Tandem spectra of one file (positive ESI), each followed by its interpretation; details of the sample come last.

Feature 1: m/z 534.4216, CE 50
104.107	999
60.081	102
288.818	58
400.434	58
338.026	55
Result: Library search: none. No confident formula. Low-mass fragments fit 104.107 C5H14NO+, 60.081 C3H10N+. Retention 210 s.

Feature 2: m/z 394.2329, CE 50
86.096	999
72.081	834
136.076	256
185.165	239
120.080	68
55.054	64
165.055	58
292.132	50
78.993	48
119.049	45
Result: [M+H]+ of C20H31N3O5; a weak lead is Leu-Val-Tyr, CC(C)CC(N)C(=O)NC(C(=O)NC(Cc1ccc(O)cc1)C(=O)O)C(C)C or something close to it. Class: Polypeptides. Retention 213 s.
Peak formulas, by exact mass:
- 55.054 = C4H7+
- 72.081 = C4H10N+
- 86.096 = C5H12N+
- 119.049 = C8H7O+
- 120.080 = C8H10N+
- 136.076 = C8H10NO+
- 165.055 = C9H9O3+
- 185.165 = C10H21N2O+
Ranked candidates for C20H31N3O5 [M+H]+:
- Leu-Val-Tyr, CC(C)CC(N)C(=O)NC(C(=O)NC(Cc1ccc(O)cc1)C(=O)O)C(C)C 0.41
- Ile-Val-Tyr, CCC(C)C(N)C(=O)NC(C(=O)NC(Cc1ccc(O)cc1)C(=O)O)C(C)C 0.12
- other 0.47

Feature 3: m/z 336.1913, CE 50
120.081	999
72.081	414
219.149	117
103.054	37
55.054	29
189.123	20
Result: Ion C17H26N3O4+, likely [M+H]+ of C17H25N3O4; structure open. Retention 215 s.
Peak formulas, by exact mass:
- 72.081 = C4H10N+
- 120.081 = C8H10N+
- 219.149 = C13H19N2O+
Ranked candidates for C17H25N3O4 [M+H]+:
- Phe-Val-Ala, CC(NC(=O)C(NC(=O)C(N)Cc1ccccc1)C(C)C)C(=O)O 0.30
- Val-Phe-Ala, CC(NC(=O)C(Cc1ccccc1)NC(=O)C(N)C(C)C)C(=O)O 0.09
- Val-Ala-Phe, CC(NC(=O)C(N)C(C)C)C(=O)NC(Cc1ccccc1)C(=O)O 0.04
- other 0.57

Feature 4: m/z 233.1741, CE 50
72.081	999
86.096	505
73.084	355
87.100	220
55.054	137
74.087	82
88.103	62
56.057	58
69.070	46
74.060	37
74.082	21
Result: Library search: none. No confident formula. Low-mass fragments fit 86.096 C5H12N+, 72.081 C4H10N+, 55.054 C4H7+. Retention 215 s.

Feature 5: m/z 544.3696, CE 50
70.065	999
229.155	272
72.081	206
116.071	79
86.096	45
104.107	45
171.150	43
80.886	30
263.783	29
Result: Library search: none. No confident formula. Low-mass fragments fit 116.071 C5H10NO2+, 72.081 C4H10N+, 70.065 C4H8N+. Retention 216 s.

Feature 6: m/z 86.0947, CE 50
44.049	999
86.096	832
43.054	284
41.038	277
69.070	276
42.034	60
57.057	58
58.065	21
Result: Ion C5H12N+, likely [M+H]+ of C5H11N; structure open. Retention 209 s.
Peak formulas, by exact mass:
- 41.038 = C3H5+
- 42.034 = C2H4N+
- 43.054 = C3H7+
- 44.049 = C2H6N+
- 69.070 = C5H9+
- 86.096 = C5H12N+ (precursor)
Ranked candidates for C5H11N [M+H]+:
- Piperidine, C1CCNCC1 0.11
- other 0.89

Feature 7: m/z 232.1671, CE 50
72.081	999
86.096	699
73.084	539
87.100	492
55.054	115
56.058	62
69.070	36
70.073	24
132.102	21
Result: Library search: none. No confident formula. Low-mass fragments fit 86.096 C5H12N+, 72.081 C4H10N+, 55.054 C4H7+. The spectrum may be mixed. Retention 211 s.

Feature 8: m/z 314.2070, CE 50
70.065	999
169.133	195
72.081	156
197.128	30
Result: [M+H]+ of C15H27N3O4; a weak lead is Pro-Val-Val, CC(C)C(NC(=O)C(NC(=O)C1CCCN1)C(C)C)C(=O)O or something close to it. Retention 214 s.
Peak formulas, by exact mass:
- 70.065 = C4H8N+
- 72.081 = C4H10N+
- 169.133 = C9H17N2O+
Ranked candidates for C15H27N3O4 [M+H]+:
- Pro-Val-Val, CC(C)C(NC(=O)C(NC(=O)C1CCCN1)C(C)C)C(=O)O 0.67
- other 0.33

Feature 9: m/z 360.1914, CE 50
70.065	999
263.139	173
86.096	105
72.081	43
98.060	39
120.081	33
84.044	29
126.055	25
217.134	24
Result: [M+H]+ of C19H25N3O4; probably Pro-Pro-Phe, O=C(O)C(Cc1ccccc1)NC(=O)C1CCCN1C(=O)C1CCCN1 or a near isomer. Class: Polypeptides. Retention 213 s.
Peak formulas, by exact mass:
- 70.065 = C4H8N+
- 72.081 = C4H10N+
- 86.096 = C5H12N+
- 263.139 = C14H19N2O3+
Ranked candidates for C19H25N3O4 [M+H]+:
- Pro-Pro-Phe, O=C(O)C(Cc1ccccc1)NC(=O)C1CCCN1C(=O)C1CCCN1 0.73
- other 0.27

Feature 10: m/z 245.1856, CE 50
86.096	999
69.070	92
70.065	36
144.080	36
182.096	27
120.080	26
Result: [M+H]+ of C12H24N2O3; a weak lead is H-Leu-Ile-OH, CCC(C)C(NC(=O)C(N)CC(C)C)C(=O)O or something close to it. Class: Carboxylic acids and derivatives. Retention 214 s.
Peak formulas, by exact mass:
- 69.070 = C5H9+
- 86.096 = C5H12N+

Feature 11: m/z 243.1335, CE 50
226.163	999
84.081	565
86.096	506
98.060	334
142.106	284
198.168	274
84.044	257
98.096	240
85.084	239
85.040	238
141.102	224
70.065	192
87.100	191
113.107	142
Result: Ion C11H19N2O4+, likely [M+H]+ of C11H18N2O4; structure open. Class: Carboxylic acids and derivatives. The spectrum may be mixed. Retention 213 s.
Peak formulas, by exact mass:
- 70.065 = C4H8N+
- 84.044 = C4H6NO+
- 84.081 = C5H10N+
- 85.040 = C3H5N2O+
- 86.096 = C5H12N+
- 98.060 = C5H8NO+
- 98.096 = C6H12N+
- 113.107 = C6H13N2+
- 141.102 = C7H13N2O+

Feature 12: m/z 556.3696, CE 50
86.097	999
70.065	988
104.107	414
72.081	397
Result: Ion formula probably C27H50N5O7+. This scan alone may not settle the call. Retention 212 s.
Peak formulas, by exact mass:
- 70.065 = C4H8N+
- 72.081 = C4H10N+
- 86.097 = C5H12N+
- 104.107 = C5H14NO+

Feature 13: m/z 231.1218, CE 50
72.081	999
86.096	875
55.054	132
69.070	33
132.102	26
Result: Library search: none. No confident formula. Low-mass fragments fit 86.096 C5H12N+, 72.081 C4H10N+, 55.054 C4H7+. The spectrum may be mixed. Retention 210 s.

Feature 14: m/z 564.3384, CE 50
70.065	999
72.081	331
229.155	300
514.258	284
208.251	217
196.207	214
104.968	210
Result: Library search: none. No confident formula. Low-mass fragments fit 72.081 C4H10N+, 70.065 C4H8N+. Retention 214 s.

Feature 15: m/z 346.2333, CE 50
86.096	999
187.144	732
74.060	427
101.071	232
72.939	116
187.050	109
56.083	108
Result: [M+H]+ of C16H31N3O5; a weak lead is Thr-Leu-Ile, CCC(C)C(NC(=O)C(CC(C)C)NC(=O)C(N)C(C)O)C(=O)O or something close to it. Class: Polypeptides. Retention 214 s.
Peak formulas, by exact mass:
- 74.060 = C3H8NO+
- 86.096 = C5H12N+
- 101.071 = C4H9N2O+
- 187.144 = C9H19N2O2+

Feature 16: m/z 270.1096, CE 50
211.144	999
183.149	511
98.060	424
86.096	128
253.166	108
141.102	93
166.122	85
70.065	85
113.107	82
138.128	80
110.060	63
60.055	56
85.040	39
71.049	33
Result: The ion is C11H17N4O2S+. What was isolated is the M+1 isotope of that ion. The spectrum may be mixed. Retention 210 s.

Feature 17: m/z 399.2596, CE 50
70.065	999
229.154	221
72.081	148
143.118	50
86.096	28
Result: [M+H]+ of C19H34N4O5; a weak lead is CCC(C)C(NC(=O)C1CCCN1C(=O)C(NC(=O)C(C)N)C(C)C)C(=O)O or something close to it. Retention 210 s.
Peak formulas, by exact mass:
- 70.065 = C4H8N+
- 72.081 = C4H10N+
- 143.118 = C7H15N2O+
- 229.154 = C11H21N2O3+
Ranked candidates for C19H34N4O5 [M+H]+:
- CCC(C)C(NC(=O)C1CCCN1C(=O)C(NC(=O)C(C)N)C(C)C)C(=O)O 0.30
- CC(C)CC(NC(=O)C1CCCN1C(=O)C(NC(=O)C(C)N)C(C)C)C(=O)O (in silico) 0.03
- other 0.67

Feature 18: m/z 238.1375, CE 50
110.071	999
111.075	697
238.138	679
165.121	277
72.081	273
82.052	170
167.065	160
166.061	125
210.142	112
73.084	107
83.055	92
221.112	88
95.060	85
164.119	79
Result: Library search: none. No confident formula. Precursor loses CO to 210.142. Low-mass fragments fit 110.071 C5H8N3+, 95.060 C5H7N2+, 72.081 C4H10N+. Retention 214 s.

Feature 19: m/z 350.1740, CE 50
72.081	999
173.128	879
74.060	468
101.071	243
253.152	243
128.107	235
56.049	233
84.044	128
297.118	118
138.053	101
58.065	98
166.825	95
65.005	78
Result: [M+H]+ of C14H27N3O5S; a weak lead is Thr-Val-Met, CSCCC(NC(=O)C(NC(=O)C(N)C(C)O)C(C)C)C(=O)O or something close to it. Class: Carboxylic acids and derivatives. Retention 210 s.
Peak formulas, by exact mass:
- 56.049 = C3H6N+
- 58.065 = C3H8N+
- 65.005 = CH5OS+
- 72.081 = C4H10N+
- 74.060 = C3H8NO+
- 84.044 = C4H6NO+
- 101.071 = C4H9N2O+
- 128.107 = C7H14NO+
- 173.128 = C8H17N2O2+
Ranked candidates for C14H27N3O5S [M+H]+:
- Thr-Val-Met, CSCCC(NC(=O)C(NC(=O)C(N)C(C)O)C(C)C)C(=O)O 0.65
- Val-Thr-Met, CSCCC(NC(=O)C(NC(=O)C(N)C(C)C)C(C)O)C(=O)O 0.05
- other 0.30

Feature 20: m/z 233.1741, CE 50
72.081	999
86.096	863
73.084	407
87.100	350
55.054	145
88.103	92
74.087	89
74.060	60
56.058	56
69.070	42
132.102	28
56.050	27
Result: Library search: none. No confident formula. Low-mass fragments fit 86.096 C5H12N+, 72.081 C4H10N+, 55.054 C4H7+. Retention 210 s.

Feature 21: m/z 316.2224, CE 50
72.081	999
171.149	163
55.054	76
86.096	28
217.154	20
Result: [M+H]+ of C15H29N3O4; probably CC(C)C(N)C(=O)NC(C(=O)NC(C(=O)O)C(C)C)C(C)C or a near isomer. Class: Polypeptides. Retention 210 s.
Peak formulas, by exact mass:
- 55.054 = C4H7+
- 72.081 = C4H10N+
- 171.149 = C9H19N2O+
Ranked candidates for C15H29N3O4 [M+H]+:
- CC(C)C(N)C(=O)NC(C(=O)NC(C(=O)O)C(C)C)C(C)C 0.77
- other 0.23

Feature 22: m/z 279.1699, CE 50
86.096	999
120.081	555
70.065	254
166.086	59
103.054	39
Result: [M+H]+ of C15H22N2O3; a weak lead is H-Leu-Phe-OH, CC(C)CC(N)C(=O)NC(Cc1ccccc1)C(=O)O or something close to it. Class: Carboxylic acids and derivatives. Retention 211 s.
Peak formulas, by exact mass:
- 70.065 = C4H8N+
- 86.096 = C5H12N+
- 120.081 = C8H10N+
- 166.086 = C9H12NO2+
Ranked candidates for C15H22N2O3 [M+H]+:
- H-Leu-Phe-OH, CC(C)CC(N)C(=O)NC(Cc1ccccc1)C(=O)O 0.52
- H-Ile-Phe, CCC(C)C(N)C(=O)NC(Cc1ccccc1)C(=O)O 0.06
- other 0.42

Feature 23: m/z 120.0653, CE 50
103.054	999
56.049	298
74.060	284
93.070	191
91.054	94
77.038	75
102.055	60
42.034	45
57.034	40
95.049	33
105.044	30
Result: The ion is C4H10NO3+. Retention 214 s.

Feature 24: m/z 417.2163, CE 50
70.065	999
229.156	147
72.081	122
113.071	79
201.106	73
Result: Ion C18H33N4O5S+, likely [M+H]+ of C18H32N4O5S; structure open. Class: Polypeptides. This scan alone may not settle the call. Retention 215 s.
Peak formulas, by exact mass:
- 70.065 = C4H8N+
- 72.081 = C4H10N+
- 113.071 = C5H9N2O+
- 201.106 = C9H17N2OS+

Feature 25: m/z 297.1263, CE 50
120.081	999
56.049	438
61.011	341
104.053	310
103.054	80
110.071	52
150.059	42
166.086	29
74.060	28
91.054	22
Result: [M+H]+ of C14H20N2O3S; probably H-Phe-Met-OH, CSCCC(NC(=O)C(N)Cc1ccccc1)C(=O)O or a near isomer. Class: Carboxylic acids and derivatives. Retention 214 s.
Peak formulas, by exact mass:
- 56.049 = C3H6N+
- 61.011 = C2H5S+
- 103.054 = C8H7+
- 104.053 = C4H10NS+
- 120.081 = C8H10N+
- 150.059 = C5H12NO2S+
Ranked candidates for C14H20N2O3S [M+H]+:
- H-Phe-Met-OH, CSCCC(NC(=O)C(N)Cc1ccccc1)C(=O)O 0.83
- other 0.17

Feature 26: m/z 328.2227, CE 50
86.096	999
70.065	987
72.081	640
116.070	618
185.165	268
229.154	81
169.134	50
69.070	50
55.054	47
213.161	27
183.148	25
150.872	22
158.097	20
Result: [M+H]+ of C16H29N3O4; a weak lead is Leu-Val-Pro, CC(C)CC(N)C(=O)NC(C(=O)N1CCCC1C(=O)O)C(C)C or something close to it. Class: Carboxylic acids and derivatives. Retention 214 s.
Peak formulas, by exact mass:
- 55.054 = C4H7+
- 69.070 = C5H9+
- 70.065 = C4H8N+
- 72.081 = C4H10N+
- 86.096 = C5H12N+
- 116.070 = C5H10NO2+
- 169.134 = C9H17N2O+
- 185.165 = C10H21N2O+
- 229.154 = C11H21N2O3+
Ranked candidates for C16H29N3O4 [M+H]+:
- Ile-Val-Pro, CCC(C)C(N)C(=O)NC(C(=O)N1CCCC1C(=O)O)C(C)C 0.14
- Leu-Val-Pro, CC(C)CC(N)C(=O)NC(C(=O)N1CCCC1C(=O)O)C(C)C 0.06
- Val-Ile-Pro, CCC(C)C(NC(=O)C(N)C(C)C)C(=O)N1CCCC1C(=O)O 0.06
- other 0.74

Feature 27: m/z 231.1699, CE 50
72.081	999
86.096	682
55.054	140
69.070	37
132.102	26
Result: [M+H]+ of C11H22N2O3; a weak lead is ValylIsoleucine, CCC(C)C(NC(=O)C(N)C(C)C)C(=O)O or something close to it. Class: Carboxylic acids and derivatives. Retention 213 s.
Peak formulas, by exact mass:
- 55.054 = C4H7+
- 72.081 = C4H10N+
- 86.096 = C5H12N+

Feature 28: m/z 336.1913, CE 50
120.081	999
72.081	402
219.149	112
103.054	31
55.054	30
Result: Ion C17H26N3O4+, likely [M+H]+ of C17H25N3O4; structure open. Retention 210 s.
Peak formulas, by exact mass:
- 72.081 = C4H10N+
- 120.081 = C8H10N+
- 219.149 = C13H19N2O+
Ranked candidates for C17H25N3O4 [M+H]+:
- Phe-Val-Ala, CC(NC(=O)C(NC(=O)C(N)Cc1ccccc1)C(C)C)C(=O)O 0.30
- Val-Phe-Ala, CC(NC(=O)C(Cc1ccccc1)NC(=O)C(N)C(C)C)C(=O)O 0.09
- Val-Ala-Phe, CC(NC(=O)C(N)C(C)C)C(=O)NC(Cc1ccccc1)C(=O)O 0.04
- other 0.57

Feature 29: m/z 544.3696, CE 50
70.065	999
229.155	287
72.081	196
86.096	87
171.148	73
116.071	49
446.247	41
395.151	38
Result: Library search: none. No confident formula. Low-mass fragments fit 86.096 C5H12N+, 72.081 C4H10N+, 70.065 C4H8N+. Retention 211 s.

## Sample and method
Organism: Escherichia coli
MS platform: Thermo Orbitrap Exploris 240
Material: culture supernatant
Time: 4 h
Strain: clinical isolate
Treatment: untreated growth control
Dataset: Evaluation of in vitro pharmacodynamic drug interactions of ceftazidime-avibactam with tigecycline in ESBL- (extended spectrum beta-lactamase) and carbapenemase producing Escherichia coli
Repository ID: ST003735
